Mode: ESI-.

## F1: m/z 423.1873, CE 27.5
(59.0138,100) = C2H3O2-;
(60.0171,1);
(60.9931,4) = CHO3-;
(61.9884,2);
(71.0139,8) = C3H3O2-;
(74.0249,1);
(85.0296,2);
(88.9882,28) = C2HO4-;
(89.0246,12) = C3H5O3-;
(96.9602,7);
(101.0246,5) = C4H5O3-;
(109.0299,1);
(113.0247,4) = C5H5O3-;
(119.0351,5) = C4H7O4-;
(125.0248,1);
(128.0357,2);
(143.0468,2);
(151.0042,2);
(161.0458,2);
(179.0569,5) = C6H11O6-;
(191.0569,1);
(201.1134,6) = C10H17O4-;
(243.0304,1);
(261.0403,4);
(261.1347,1);
(285.0424,1);
(306.0782,2);
(307.0790,4)
What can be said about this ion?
Ion formula probably C18H31O11-.

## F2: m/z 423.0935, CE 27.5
(63.0239,7) = C5H3-;
(65.0033,17) = C4HO-;
(83.0139,11) = C4H3O2-;
(96.9697,2);
(107.0141,29);
(109.0297,50) = C6H5O2-;
(110.0330,1);
(125.0247,8) = C6H5O3-;
(149.0246,1);
(151.0039,88);
(152.0072,4);
(169.0143,4);
(199.0400,1);
(243.0300,4);
(261.0403,100) = C13H9O6-;
(262.0440,9);
(313.0575,2);
(423.0934,41) = C19H19O11- precursor
Identity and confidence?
[M-H]- of C19H20O11; a weak lead is O=C(c1ccc(O)c(O)c1)c1c(O)cc(O)cc1OC1OC(CO)C(O)C(O)C1O or something close to it. Class: Organooxygen compounds.
Possible structures for C19H20O11 [M-H]- (probability): 19% O=C(c1ccc(O)c(O)c1)c1c(O)cc(O)cc1OC1OC(CO)C(O)C(O)C1O | 8% O=C(c1ccc(O)c(O)c1)c1c(O)cc(OC2OC(CO)C(O)C(O)C2O)cc1O (in silico) | 73% not listed

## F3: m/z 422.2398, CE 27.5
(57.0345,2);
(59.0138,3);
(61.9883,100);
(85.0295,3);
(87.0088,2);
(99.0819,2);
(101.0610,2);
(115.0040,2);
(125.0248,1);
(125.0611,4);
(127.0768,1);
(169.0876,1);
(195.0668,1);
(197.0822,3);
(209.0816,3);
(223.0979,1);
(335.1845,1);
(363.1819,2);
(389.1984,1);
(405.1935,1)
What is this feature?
Candidate ion formulas, none certain: C19H36NO9- (87% of fragment height); C20H40NO4S2- (87% of fragment height).

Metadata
Species named by the depositors: Hypericum longistylum
Acquired on: Q Exactive
Title: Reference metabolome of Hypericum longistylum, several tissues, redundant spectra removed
